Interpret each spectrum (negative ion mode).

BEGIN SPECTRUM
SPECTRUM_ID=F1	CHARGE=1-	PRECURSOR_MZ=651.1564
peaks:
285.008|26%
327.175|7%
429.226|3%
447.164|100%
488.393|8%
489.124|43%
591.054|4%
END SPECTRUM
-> Candidate ion formulas, none certain: C21H37N2O17P2- (83% of fragment height). Observed at 2371 s. Collision energy 35.

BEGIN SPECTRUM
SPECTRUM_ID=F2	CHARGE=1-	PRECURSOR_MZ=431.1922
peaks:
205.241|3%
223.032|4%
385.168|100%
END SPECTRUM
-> Ion formula probably C20H31O10-. This scan alone may not settle the call. Much of the strong signal is not assigned to this ion. Observed at 2373 s. Collision energy 35.

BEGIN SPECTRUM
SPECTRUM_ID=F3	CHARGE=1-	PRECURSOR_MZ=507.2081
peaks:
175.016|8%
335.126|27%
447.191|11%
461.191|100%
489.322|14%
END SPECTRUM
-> Ion formula probably C22H35O13-. This ion alone may not settle the call. Much of the strong signal is not assigned to this ion. Observed at 2378 s. Collision energy 35.

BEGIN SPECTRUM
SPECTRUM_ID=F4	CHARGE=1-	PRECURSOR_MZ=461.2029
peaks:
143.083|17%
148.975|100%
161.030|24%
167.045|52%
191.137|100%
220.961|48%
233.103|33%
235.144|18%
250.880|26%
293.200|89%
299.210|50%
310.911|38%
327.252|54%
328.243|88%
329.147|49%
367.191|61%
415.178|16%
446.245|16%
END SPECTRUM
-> Ion formula probably C21H33O11-. This scan alone may not settle the call. Much of the strong signal is not assigned to this ion. Observed at 2382 s. Collision energy 35.

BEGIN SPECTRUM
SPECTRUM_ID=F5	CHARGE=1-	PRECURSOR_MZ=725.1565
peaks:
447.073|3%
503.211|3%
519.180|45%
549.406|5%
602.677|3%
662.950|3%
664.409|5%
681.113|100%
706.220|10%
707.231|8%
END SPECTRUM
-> Ion formula probably C31H33O20-. This scan alone may not settle the call. Much of the strong signal is not assigned to this ion. Observed at 2386 s. Collision energy 35.

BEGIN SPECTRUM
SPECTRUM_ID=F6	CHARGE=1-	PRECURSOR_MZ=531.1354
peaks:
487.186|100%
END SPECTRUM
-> Ion formula probably C22H27O15-. This scan alone may not settle the call. Much of the strong signal is not assigned to this ion. Observed at 2386 s. Collision energy 35.

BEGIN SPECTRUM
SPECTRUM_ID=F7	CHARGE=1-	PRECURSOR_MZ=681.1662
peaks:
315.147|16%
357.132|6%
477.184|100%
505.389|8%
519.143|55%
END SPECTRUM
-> Ion formula probably C30H33O18-. This scan alone may not settle the call. Much of the strong signal is not assigned to this ion. Observed at 2391 s. Collision energy 35.

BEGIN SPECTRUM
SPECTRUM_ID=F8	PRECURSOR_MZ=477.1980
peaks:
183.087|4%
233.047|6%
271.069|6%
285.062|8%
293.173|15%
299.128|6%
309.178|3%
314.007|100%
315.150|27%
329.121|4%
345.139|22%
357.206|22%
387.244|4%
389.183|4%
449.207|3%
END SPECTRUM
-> Ion formula probably C21H33O12-. This ion alone may not settle the call. Much of the strong signal is not assigned to this ion. Observed at 2394 s. Collision energy 35.

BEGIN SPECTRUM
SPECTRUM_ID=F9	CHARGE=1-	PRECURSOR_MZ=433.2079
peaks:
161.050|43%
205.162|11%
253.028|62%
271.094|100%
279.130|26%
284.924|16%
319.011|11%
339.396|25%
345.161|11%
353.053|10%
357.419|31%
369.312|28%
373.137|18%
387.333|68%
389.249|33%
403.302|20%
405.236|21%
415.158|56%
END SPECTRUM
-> Ion formula probably C20H33O10-. This scan alone may not settle the call. Much of the strong signal is not assigned to this ion. Observed at 2408 s. Collision energy 35.

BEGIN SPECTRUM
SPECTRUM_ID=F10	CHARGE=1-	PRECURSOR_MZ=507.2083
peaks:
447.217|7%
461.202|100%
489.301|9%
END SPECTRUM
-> Ion formula probably C22H35O13-. This ion alone may not settle the call. Observed at 2410 s. Collision energy 35.
Fragment ions: m/z 461.202 C21H33O11- (CH2O2 lost)

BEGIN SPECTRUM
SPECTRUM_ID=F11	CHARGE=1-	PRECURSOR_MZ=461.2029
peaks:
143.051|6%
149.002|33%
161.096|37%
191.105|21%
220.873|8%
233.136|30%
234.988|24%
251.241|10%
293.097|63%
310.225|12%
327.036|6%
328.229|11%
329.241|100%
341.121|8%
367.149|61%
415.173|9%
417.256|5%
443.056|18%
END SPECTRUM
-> Ion formula probably C21H33O11-. This scan alone may not settle the call. Much of the strong signal is not assigned to this ion. Observed at 2413 s. Collision energy 35.

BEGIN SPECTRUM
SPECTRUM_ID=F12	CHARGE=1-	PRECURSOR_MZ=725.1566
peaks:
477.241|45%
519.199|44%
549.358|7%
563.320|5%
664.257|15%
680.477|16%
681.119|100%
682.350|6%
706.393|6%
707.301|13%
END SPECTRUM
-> Ion formula probably C31H33O20-. This scan alone may not settle the call. Much of the strong signal is not assigned to this ion. Observed at 2417 s. Collision energy 35.

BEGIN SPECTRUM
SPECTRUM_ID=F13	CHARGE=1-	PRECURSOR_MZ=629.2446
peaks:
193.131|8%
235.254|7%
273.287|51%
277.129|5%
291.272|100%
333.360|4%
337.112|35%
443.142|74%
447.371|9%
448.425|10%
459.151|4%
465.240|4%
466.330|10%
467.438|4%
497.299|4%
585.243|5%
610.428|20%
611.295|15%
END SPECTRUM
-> Ion formula probably C29H41O15-. This scan alone may not settle the call. Observed at 2420 s. Collision energy 35.

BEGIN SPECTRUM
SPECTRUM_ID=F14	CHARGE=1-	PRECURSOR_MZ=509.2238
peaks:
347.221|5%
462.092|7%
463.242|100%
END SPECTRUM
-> Ion formula probably C22H37O13-. This scan alone may not settle the call. Much of the strong signal is not assigned to this ion. Observed at 2427 s. Collision energy 35.

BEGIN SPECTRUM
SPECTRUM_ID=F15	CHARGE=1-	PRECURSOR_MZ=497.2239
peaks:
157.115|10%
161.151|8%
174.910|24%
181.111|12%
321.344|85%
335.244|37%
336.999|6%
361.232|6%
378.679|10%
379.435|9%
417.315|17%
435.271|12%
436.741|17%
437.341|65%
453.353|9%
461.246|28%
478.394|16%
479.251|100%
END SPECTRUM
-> Ion formula probably C21H37O13-. This scan alone may not settle the call. Much of the strong signal is not assigned to this ion. Observed at 2431 s. Collision energy 35.

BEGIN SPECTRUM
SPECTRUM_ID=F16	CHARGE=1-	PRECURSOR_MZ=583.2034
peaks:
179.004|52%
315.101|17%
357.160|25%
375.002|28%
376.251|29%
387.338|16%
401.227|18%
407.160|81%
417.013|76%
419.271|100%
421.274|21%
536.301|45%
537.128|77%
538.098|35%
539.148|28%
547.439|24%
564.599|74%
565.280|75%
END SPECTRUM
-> Ion formula probably C27H35O14-. This scan alone may not settle the call. Much of the strong signal is not assigned to this ion. Observed at 2435 s. Collision energy 35.

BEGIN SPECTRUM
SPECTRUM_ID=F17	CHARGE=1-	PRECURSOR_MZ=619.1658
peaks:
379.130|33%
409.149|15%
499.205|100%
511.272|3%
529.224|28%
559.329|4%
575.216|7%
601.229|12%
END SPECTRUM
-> Ion formula probably C29H31O15-. This ion alone may not settle the call. Much of the strong signal is not assigned to this ion. Observed at 2436 s. Collision energy 35.

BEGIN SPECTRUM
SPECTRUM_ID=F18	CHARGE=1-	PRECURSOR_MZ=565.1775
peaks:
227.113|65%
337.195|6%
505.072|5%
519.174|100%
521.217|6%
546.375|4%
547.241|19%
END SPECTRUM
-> The ion is C23H33O16-. Observed at 2437 s. Collision energy 35.

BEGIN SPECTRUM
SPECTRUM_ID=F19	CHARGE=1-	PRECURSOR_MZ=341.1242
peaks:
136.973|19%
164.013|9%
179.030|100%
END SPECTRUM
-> The ion is C16H21O8-. Much of the strong signal is not assigned to this ion. Observed at 2445 s. Collision energy 35.

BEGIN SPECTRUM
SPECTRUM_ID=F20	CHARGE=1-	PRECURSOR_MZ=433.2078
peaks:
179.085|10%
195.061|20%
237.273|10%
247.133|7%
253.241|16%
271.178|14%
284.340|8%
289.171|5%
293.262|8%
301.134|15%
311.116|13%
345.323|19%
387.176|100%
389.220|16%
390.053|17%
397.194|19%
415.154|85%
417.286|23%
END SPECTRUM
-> The ion is C20H33O10-. This scan alone may not settle the call. Much of the strong signal is not assigned to this ion. Observed at 2447 s. Collision energy 35.

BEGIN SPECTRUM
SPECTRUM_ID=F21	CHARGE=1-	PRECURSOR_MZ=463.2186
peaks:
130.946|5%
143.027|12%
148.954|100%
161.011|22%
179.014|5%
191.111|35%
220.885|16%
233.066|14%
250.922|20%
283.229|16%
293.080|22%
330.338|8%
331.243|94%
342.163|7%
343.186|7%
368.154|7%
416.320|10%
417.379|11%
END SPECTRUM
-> Ion formula probably C21H35O11-. This scan alone may not settle the call. Much of the strong signal is not assigned to this ion. Observed at 2449 s. Collision energy 35.

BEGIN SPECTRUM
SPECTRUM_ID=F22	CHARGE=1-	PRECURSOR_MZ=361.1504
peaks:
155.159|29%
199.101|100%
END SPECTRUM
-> Ion formula probably C16H25O9-. Much of the strong signal is not assigned to this ion. Observed at 2451 s. Collision energy 35.

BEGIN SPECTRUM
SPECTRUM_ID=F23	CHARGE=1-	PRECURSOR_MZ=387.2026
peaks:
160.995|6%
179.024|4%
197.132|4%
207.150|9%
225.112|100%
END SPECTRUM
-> Ion formula probably C19H31O8-. This ion alone may not settle the call. Observed at 2454 s. Collision energy 35.
Fragment ions: m/z 225.112 C12H17O4-

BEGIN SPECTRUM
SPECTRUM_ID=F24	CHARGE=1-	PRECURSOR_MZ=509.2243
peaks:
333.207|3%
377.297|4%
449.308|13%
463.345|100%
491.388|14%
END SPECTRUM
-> Ion formula probably C22H37O13-. This scan alone may not settle the call. Much of the strong signal is not assigned to this ion. Observed at 2462 s. Collision energy 35.

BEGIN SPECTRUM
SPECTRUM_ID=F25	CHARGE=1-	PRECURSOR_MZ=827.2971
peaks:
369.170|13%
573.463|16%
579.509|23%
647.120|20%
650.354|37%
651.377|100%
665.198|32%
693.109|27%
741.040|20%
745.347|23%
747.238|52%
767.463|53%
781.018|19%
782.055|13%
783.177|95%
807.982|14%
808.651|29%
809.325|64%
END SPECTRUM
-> Ion formula probably C38H51O20-. Much of the strong signal is not assigned to this ion. Observed at 2463 s. Collision energy 35.

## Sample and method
Listed for the study as a whole: Petroselinum crispum, blank sample
Instrument: LTQ-FT (Thermo Fisher Scientific)
Sample metadata: cultivar: Paramount; tissue: shoot; treatment: greenhouse grown, 15N labeled
Title: LC-MS analysis of parsley
Accession: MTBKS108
